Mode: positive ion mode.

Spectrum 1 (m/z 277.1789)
s (20-50%):
79.0549 [C6H7+]; 83.0863 [C6H11+]; 93.0699 [C7H9+]; 95.0854 [C7H11+]; 105.0709; 107.0866; 109.1025; 121.1026; 123.0819; 123.1182; 133.1029; 135.1187; 145.1027; 147.1188; 149.0254; 157.1032; 214.1705 [C16H22+•]; 231.1411; 259.1686 [C17H23O2+]
vs (50-100%):
81.0700 [C6H9+]; 213.1636 [C16H21+]; 231.1742 [C16H23O+]
Which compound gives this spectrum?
Tentatively 13-Keto-8(14)-Podocarpen-18-oic acid, CC1(C(=O)O)CCCC2(C)C3CCC(=O)C=C3CCC12 (C17H24O3, [M+H]+). This scan alone may not settle the call. (p = 0.50). Eluted at 3.6 min.
Structure candidates for C17H24O3 [M+H]+, most likely first: 13-Keto-8(14)-Podocarpen-18-oic acid, CC1(C(=O)O)CCCC2(C)C3CCC(=O)C=C3CCC12 0.50; something else 0.50

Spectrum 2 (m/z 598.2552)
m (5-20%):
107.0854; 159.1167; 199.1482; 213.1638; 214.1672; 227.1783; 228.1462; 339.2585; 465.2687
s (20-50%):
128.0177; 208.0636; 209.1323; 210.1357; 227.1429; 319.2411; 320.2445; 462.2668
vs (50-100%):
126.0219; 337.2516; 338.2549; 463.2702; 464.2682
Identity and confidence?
By mass alone: 159.1167 C12H15+, 107.0854 C8H11+. Eluted at 3.3 min.

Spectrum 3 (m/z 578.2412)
m (5-20%):
70.0660 [C4H8N+]; 81.0708 [C6H9+]; 86.0974 [C5H12N+]; 89.0596 [C4H9O2+]; 107.0869; 133.0877 [C9H11N+•]; 133.1030; 145.1031; 157.1029; 199.1514 [C12H23S+]; 208.0674; 227.1436 [C16H19O+]; 464.2858 [C22H42NO9+]
s (20-50%):
159.1190; 209.1327 [C16H17+]; 213.1670 [C13H25S+]; 319.2415 [C24H31+]; 338.2543; 463.2707
vs (50-100%):
126.0220 [C2H8NO3S+]; 337.2520 [C24H33O+]; 462.2675 [C22H40NO9+]
What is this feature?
Tentatively 3-Sulfocholyltaurine, CC(CCC(=O)NCCS(=O)(=O)O)C1CCC2C3C(O)CC4CC(OS(=O)(=O)O)CCC4(C)C3CC(O)C12C or a related isomer (C26H45NO10S2, [M+H-H2O]+). Likely class: Steroids and steroid derivatives. (p = 0.52). Eluted at 3.5 min.
Structure candidates, most likely first: 3-Sulfocholyltaurine, CC(CCC(=O)NCCS(=O)(=O)O)C1CCC2C3C(O)CC4CC(OS(=O)(=O)O)CCC4(C)C3CC(O)C12C as [M+H-H2O]+ 0.20; CC(CCC(=O)NCCS(=O)(=O)O)C1CCC2C3C(OS(=O)(=O)O)CC4CC(O)CCC4(C)C3CC(O)C12C as [M+H-H2O]+ 0.07; CC(CCC(=O)NCCS(=O)(=O)O)C1CCC2C3C(O)C=C4CC(OS(=O)(=O)O)CCC4(C)C3CCC12C as [M+H]+ 0.06; something else 0.67

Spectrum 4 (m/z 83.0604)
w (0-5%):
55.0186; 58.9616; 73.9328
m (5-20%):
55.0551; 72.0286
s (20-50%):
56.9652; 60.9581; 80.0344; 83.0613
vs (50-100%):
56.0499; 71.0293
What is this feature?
The ion is C4H7N2+. This scan alone may not settle the call. Eluted at 3.3 min.

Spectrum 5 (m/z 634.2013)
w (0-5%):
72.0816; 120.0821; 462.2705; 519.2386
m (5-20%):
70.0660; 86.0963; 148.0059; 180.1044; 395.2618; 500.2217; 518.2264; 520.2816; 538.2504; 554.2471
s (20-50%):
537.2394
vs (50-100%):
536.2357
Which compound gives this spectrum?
By mass alone: 86.0963 C5H12N+, 70.0660 C4H8N+. Eluted at 3.3 min.

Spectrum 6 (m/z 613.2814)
w (0-5%):
225.1633 [C17H21+]
m (5-20%):
159.1166 [C12H15+]; 199.1482 [C15H19+]; 208.0637 [C7H14NO4S+]; 209.1324; 213.1637 [C16H21+]; 227.1429 [C16H19O+]; 227.1780; 241.1949 [C18H25+]; 320.2446; 338.2551; 464.2678 [C22H42NO7S+]; 481.2812; 498.2882; 499.2910; 516.2987 [C26H46NO7S+]
s (20-50%):
126.0219 [C2H8NO3S+]; 319.2412; 463.2702; 480.2777 [C22H42NO10+]
vs (50-100%):
337.2517; 462.2670 [C22H40NO9+]
Best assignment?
Tentatively 3-Sulfocholyltaurine, CC(CCC(=O)NCCS(=O)(=O)O)C1CCC2C3C(O)CC4CC(OS(=O)(=O)O)CCC4(C)C3CC(O)C12C or a related isomer (C26H45NO10S2, [M+NH4]+). Likely class: Steroids and steroid derivatives. (p = 0.52). Eluted at 3.3 min.
Structure candidates for C26H45NO10S2 [M+NH4]+, most likely first: 3-Sulfocholyltaurine, CC(CCC(=O)NCCS(=O)(=O)O)C1CCC2C3C(O)CC4CC(OS(=O)(=O)O)CCC4(C)C3CC(O)C12C 0.28; CC(CCC(=O)NCCS(=O)(=O)O)C1CCC2C3C(OS(=O)(=O)O)CC4CC(O)CCC4(C)C3CC(O)C12C 0.14; CC(CCC(=O)NCCS(=O)(=O)O)C1CCC2C3C(O)CC4CC(O)CCC4(C)C3CC(OS(=O)(=O)O)C12C (in silico) 0.03; something else 0.55

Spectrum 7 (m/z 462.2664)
m (5-20%):
81.0699 [C6H9+]; 95.0854 [C7H11+]; 105.0698 [C8H9+]; 107.0854 [C8H11+]; 133.1012 [C10H13+]; 145.1012 [C11H13+]; 157.1010 [C12H13+]; 159.1166 [C12H15+]; 185.1325 [C14H17+]; 199.1482 [C15H19+]; 213.1636 [C16H21+]; 227.1784 [C17H23+]; 241.1945 [C18H25+]; 320.2445; 338.2548
s (20-50%):
208.0637 [C7H14NO4S+]; 209.1324 [C16H17+]; 227.1429 [C16H19O+]; 319.2412 [C24H31+]
vs (50-100%):
126.0219 [C2H8NO3S+]; 337.2517 [C24H33O+]; 462.2669 [C26H40NO4S+ precursor]
What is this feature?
Tentative composition C26H40NO4S+. (p = 0.64). Eluted at 3.2 min.

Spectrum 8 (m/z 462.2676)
m (5-20%):
81.0699 [C6H9+]; 95.0855 [C7H11+]; 105.0698 [C8H9+]; 107.0855 [C8H11+]; 119.0855 [C9H11+]; 133.1011 [C10H13+]; 145.1011 [C11H13+]; 147.1167 [C11H15+]; 157.1010 [C12H13+]; 185.1326 [C14H17+]; 199.1482 [C15H19+]; 213.1637 [C16H21+]; 227.1784 [C17H23+]; 338.2549
s (20-50%):
159.1167 [C12H15+]; 208.0637 [C7H14NO4S+]; 209.1324 [C16H17+]; 227.1430 [C16H19O+]; 319.2412 [C24H31+]
vs (50-100%):
126.0220 [C2H8NO3S+]; 337.2518 [C24H33O+]; 462.2671 [C26H40NO4S+ precursor]
What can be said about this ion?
Tentative composition C26H40NO4S+. (p = 0.64). Eluted at 3.4 min.

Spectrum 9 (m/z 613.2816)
w (0-5%):
211.1483 [C16H19+]; 241.1946 [C18H25+]
m (5-20%):
159.1166 [C12H15+]; 199.1482 [C15H19+]; 208.0637 [C7H14NO4S+]; 209.1324; 213.1638 [C16H21+]; 227.1429 [C16H19O+]; 227.1780 [C17H23+]; 320.2447; 338.2551; 464.2682 [C22H42NO7S+]; 481.2812; 498.2883; 499.2915; 516.2988 [C26H46NO7S+]
s (20-50%):
126.0219 [C2H8NO3S+]; 319.2412; 463.2703; 480.2777 [C22H42NO10+]
vs (50-100%):
337.2517; 462.2670 [C22H40NO9+]
Annotation?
Tentatively 3-Sulfocholyltaurine, CC(CCC(=O)NCCS(=O)(=O)O)C1CCC2C3C(O)CC4CC(OS(=O)(=O)O)CCC4(C)C3CC(O)C12C or a related isomer (C26H45NO10S2, [M+NH4]+). Likely class: Steroids and steroid derivatives. (p = 0.52). Eluted at 3.5 min.
Structure candidates for C26H45NO10S2 [M+NH4]+, most likely first: 3-Sulfocholyltaurine, CC(CCC(=O)NCCS(=O)(=O)O)C1CCC2C3C(O)CC4CC(OS(=O)(=O)O)CCC4(C)C3CC(O)C12C 0.28; CC(CCC(=O)NCCS(=O)(=O)O)C1CCC2C3C(OS(=O)(=O)O)CC4CC(O)CCC4(C)C3CC(O)C12C 0.14; CC(CCC(=O)NCCS(=O)(=O)O)C1CCC2C3C(O)CC4CC(O)CCC4(C)C3CC(OS(=O)(=O)O)C12C (in silico) 0.03; something else 0.55

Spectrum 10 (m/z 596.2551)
m (5-20%):
107.0854 [C8H11+]; 145.1012 [C11H13+]; 159.1166 [C12H15+]; 171.1166 [C13H15+]; 185.1325 [C14H17+]; 199.1481 [C15H19+]; 211.1481 [C16H19+]; 213.1637 [C16H21+]; 225.1636 [C17H21+]; 227.1781 [C17H23+]; 241.1949 [C18H25+]; 320.2446; 480.2773
s (20-50%):
208.0637 [C7H14NO4S+]; 209.1324 [C16H17+]; 227.1429 [C16H19O+]; 319.2412 [C24H31+]; 338.2550; 463.2703
vs (50-100%):
126.0219 [C2H8NO3S+]; 337.2516 [C24H33O+]; 462.2669
Annotation?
Tentatively 3-Sulfocholyltaurine, CC(CCC(=O)NCCS(=O)(=O)O)C1CCC2C3C(O)CC4CC(OS(=O)(=O)O)CCC4(C)C3CC(O)C12C or a related isomer (C26H45NO10S2, [M+H]+). Likely class: Steroids and steroid derivatives. (p = 0.52). Eluted at 3.5 min.
Structure candidates for C26H45NO10S2 [M+H]+, most likely first: 3-Sulfocholyltaurine, CC(CCC(=O)NCCS(=O)(=O)O)C1CCC2C3C(O)CC4CC(OS(=O)(=O)O)CCC4(C)C3CC(O)C12C 0.40; CC(CCC(=O)NCCS(=O)(=O)O)C1CCC2C3C(OS(=O)(=O)O)CC4CC(O)CCC4(C)C3CC(O)C12C 0.13; CC(CCC(=O)NCCS(=O)(=O)O)C1CCC2C3C(OS(=O)(=O)O)C(O)C4CC(O)CCC4(C)C3CCC12C 0.06; something else 0.41

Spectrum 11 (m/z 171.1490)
w (0-5%):
67.0549; 86.0971 [C5H12N+]; 90.0751; 95.0860; 99.0038; 107.9515; 109.1022; 125.9627
m (5-20%):
55.0547 [C4H7+]; 83.0856 [C6H11+]; 130.9666; 132.0053; 148.9770
s (20-50%):
122.0192; 150.0142
vs (50-100%):
72.0446 [C3H6NO+]; 89.0709 [C3H9N2O+]; 171.1490 [C9H19N2O+ precursor]
What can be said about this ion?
Tentatively 3-Cyclohexyl-1,1-dimethylurea, CN(C)C(=O)NC1CCCCC1 (C9H18N2O, [M+H]+). Likely class: Organic carbonic acids and derivatives. (p = 0.63). Eluted at 3.5 min.
Structure candidates for C9H18N2O [M+H]+, most likely first: 3-Cyclohexyl-1,1-dimethylurea, CN(C)C(=O)NC1CCCCC1 0.63; something else 0.37

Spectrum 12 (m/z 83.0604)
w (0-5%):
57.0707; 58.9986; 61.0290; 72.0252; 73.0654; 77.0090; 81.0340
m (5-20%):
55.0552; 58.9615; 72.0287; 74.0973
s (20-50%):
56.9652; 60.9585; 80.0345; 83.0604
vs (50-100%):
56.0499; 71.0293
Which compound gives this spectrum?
The ion is C4H7N2+. This scan alone may not settle the call. Some main peaks are unassigned, so the spectrum may be mixed. Eluted at 3.5 min.

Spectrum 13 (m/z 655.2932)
w (0-5%):
199.1497; 320.2475; 481.2888
m (5-20%):
70.0660 [C4H8N+]; 86.0973 [C5H12N+]; 120.0819; 159.1189; 180.1050 [C7H18NO2S+]; 208.0641 [C7H14NO4S+]; 209.1359 [C13H21S+]; 213.1665 [C13H25S+]; 227.1431 [C16H19O+]; 227.1826 [C14H27S+]; 241.1978 [C15H29S+]; 338.2606; 498.2999
s (20-50%):
126.0220 [C2H8NO3S+]; 319.2407; 337.2514; 463.2705; 480.2780
vs (50-100%):
462.2670
Annotation?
C28H51N2O11S2+; most likely C28H47NO11S2 as [M+NH4]+. No structure assigned. (p = 0.74). Eluted at 3.2 min.

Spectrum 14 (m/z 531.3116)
m (5-20%):
159.1164 [C12H15+]; 199.1480 [C15H19+]; 208.0636 [C7H14NO4S+]; 209.1325; 211.1480 [C16H19+]; 225.1634 [C17H21+]; 227.1427 [C16H19O+]; 229.1584 [C16H21O+]; 243.1739 [C17H23O+]; 253.1943 [C19H25+]; 255.2100 [C19H27+]; 336.2394; 337.2515; 460.2512 [C26H38NO4S+]; 480.2755; 496.2730 [C26H42NO6S+]
s (20-50%):
335.2360; 353.2470; 462.2667; 479.2652
vs (50-100%):
126.0219 [C2H8NO3S+]; 478.2620 [C26H40NO5S+]
What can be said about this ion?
Tentative composition C26H47N2O7S+. Likely class: Steroids and steroid derivatives. (p = 0.67). Eluted at 3.3 min.
Structure candidates for C26H43NO7S [M+NH4]+, most likely first: CC(CCC(=O)NCCS(=O)(=O)O)C1CCC2C3C(=O)C(O)C4CC(O)CCC4(C)C3CCC12C (in silico) 0.14; something else 0.86

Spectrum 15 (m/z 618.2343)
w (0-5%):
70.0653; 86.0972; 149.0075; 149.9995; 319.2465; 337.2526; 359.2345; 377.2447; 413.2723; 485.2521; 522.2786
m (5-20%):
396.2585; 484.2490; 502.2598; 503.2645; 521.2722; 538.2797 [C26H45NNaO7S+]
s (20-50%):
395.2554; 520.2704 [C26H43NNaO6S+]
vs (50-100%):
148.0039
What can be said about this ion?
Tentatively 3-Sulfocholyltaurine, CC(CCC(=O)NCCS(=O)(=O)O)C1CCC2C3C(O)CC4CC(OS(=O)(=O)O)CCC4(C)C3CC(O)C12C or a related isomer (C26H45NO10S2, [M+Na]+). Likely class: Steroids and steroid derivatives. (p = 0.52). Eluted at 3.4 min.
Structure candidates for C26H45NO10S2 [M+Na]+, most likely first: 3-Sulfocholyltaurine, CC(CCC(=O)NCCS(=O)(=O)O)C1CCC2C3C(O)CC4CC(OS(=O)(=O)O)CCC4(C)C3CC(O)C12C 0.14; CC(CCC(=O)NCCS(=O)(=O)O)C1CCC2C3C(OS(=O)(=O)O)CC4CC(O)CCC4(C)C3CC(O)C12C 0.09; CC(CCC(=O)NCCS(=O)(=O)O)C1CCC2C3C(OS(=O)(=O)O)C(O)C4CC(O)CCC4(C)C3CCC12C 0.07; something else 0.70

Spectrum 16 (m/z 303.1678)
w (0-5%):
81.0700; 83.0863; 95.0854; 109.1024; 120.0824; 126.0915 [C7H12NO+]; 136.0759; 137.0616; 138.0915; 147.1170; 257.1298; 259.2092; 285.1885; 287.2048; 301.1533
m (5-20%):
164.0728; 181.1053; 182.0812 [C9H12NO3+]
s (20-50%):
124.0758 [C7H10NO+]
vs (50-100%):
180.1019 [C10H14NO2+]
Annotation?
Tentative composition C17H23N2O3+. (p = 0.53). Eluted at 3.6 min.

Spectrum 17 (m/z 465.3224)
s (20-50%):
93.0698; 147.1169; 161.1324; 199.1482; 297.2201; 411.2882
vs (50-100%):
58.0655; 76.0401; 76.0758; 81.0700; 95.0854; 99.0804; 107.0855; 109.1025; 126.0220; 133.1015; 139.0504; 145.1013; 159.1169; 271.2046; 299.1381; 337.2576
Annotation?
C27H45O6+; most likely C27H44O6 as [M+H]+. No structure assigned. Eluted at 3.5 min.

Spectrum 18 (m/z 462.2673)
m (5-20%):
81.0699 [C6H9+]; 95.0854 [C7H11+]; 107.0855 [C8H11+]; 133.1012 [C10H13+]; 145.1013 [C11H13+]; 147.1168 [C11H15+]; 157.1010 [C12H13+]; 161.1323 [C12H17+]; 185.1325 [C14H17+]; 201.1639 [C15H21+]; 213.1638 [C16H21+]; 227.1781 [C17H23+]; 338.2553
s (20-50%):
159.1167 [C12H15+]; 199.1483 [C15H19+]; 208.0637 [C7H14NO4S+]; 209.1324 [C16H17+]; 227.1430 [C16H19O+]; 319.2413 [C24H31+]; 337.2519 [C24H33O+]; 462.2673 [C26H40NO4S+ precursor]
vs (50-100%):
126.0220 [C2H8NO3S+]
Identity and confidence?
Tentative composition C26H40NO4S+. (p = 0.64). Eluted at 3.6 min.

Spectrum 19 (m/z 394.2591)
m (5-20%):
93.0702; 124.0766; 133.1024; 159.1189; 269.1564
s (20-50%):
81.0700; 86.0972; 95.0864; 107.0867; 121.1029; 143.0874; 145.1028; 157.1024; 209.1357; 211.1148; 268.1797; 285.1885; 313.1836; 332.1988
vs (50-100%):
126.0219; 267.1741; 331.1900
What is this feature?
The ion is C22H36NO5+. This scan alone may not settle the call. Eluted at 3.3 min.

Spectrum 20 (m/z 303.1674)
w (0-5%):
81.0699; 83.0856; 105.0699; 109.1012; 119.0856; 121.1027; 126.0236; 126.0930; 133.1013; 138.0933; 229.1335; 241.1956; 258.1315; 259.2048; 287.2047; 303.1707 [C17H23N2O3+ precursor]
m (5-20%):
95.0864 [C7H11+]; 124.0758 [C7H10NO+]; 181.1053; 285.1229
s (20-50%):
257.1278 [C15H17N2O2+]
vs (50-100%):
180.1018 [C10H14NO2+]
Identity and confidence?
C17H23N2O3+; most likely C17H22N2O3 as [M+H]+. No structure assigned. (p = 0.72). Eluted at 3.3 min.

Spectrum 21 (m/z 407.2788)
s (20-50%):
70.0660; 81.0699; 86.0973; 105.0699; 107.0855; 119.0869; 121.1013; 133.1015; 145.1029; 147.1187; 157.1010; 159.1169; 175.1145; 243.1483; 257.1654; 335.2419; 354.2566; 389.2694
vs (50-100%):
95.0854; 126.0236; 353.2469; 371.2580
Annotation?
Mass differences fit H2O to 389.2694, 2 H2O to 371.2580, 3 H2O to 353.2469. By mass alone: 159.1169 C12H15+, 157.1010 C12H13+, 133.1015 C10H13+, 121.1013 C9H13+, 107.0855 C8H11+, 105.0699 C8H9+, 95.0854 C7H11+, 86.0973 C5H12N+, 81.0699 C6H9+, 70.0660 C4H8N+. Often a marker: 86.0973 (leucine or isoleucine immonium), 70.0660 (proline immonium); isomers are possible. Eluted at 3.2 min.

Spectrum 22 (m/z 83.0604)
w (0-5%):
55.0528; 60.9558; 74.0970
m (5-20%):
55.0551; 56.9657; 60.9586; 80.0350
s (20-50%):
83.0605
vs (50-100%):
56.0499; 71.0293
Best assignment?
The ion is C4H7N2+. This scan alone may not settle the call. Eluted at 3.1 min.

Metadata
Organism: Mus musculus
Instrument: Q-Exactive
Preparation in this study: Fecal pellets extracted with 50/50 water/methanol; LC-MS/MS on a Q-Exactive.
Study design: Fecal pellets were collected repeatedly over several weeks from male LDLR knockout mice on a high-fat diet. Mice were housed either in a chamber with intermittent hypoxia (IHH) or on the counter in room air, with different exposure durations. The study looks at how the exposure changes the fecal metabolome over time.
Medium: high-fat diet
Cage: 4
Dose: 8 weeks
Genotype: LDLR knockout
Latitude and longitude as deposited: 32.84 N, 117.26 W
Treatment: room air control
Material: feces
Time: collection 6
Extract: 50/50 water/methanol
Setting: On counter
Study: Mouse Fecal Metabolites
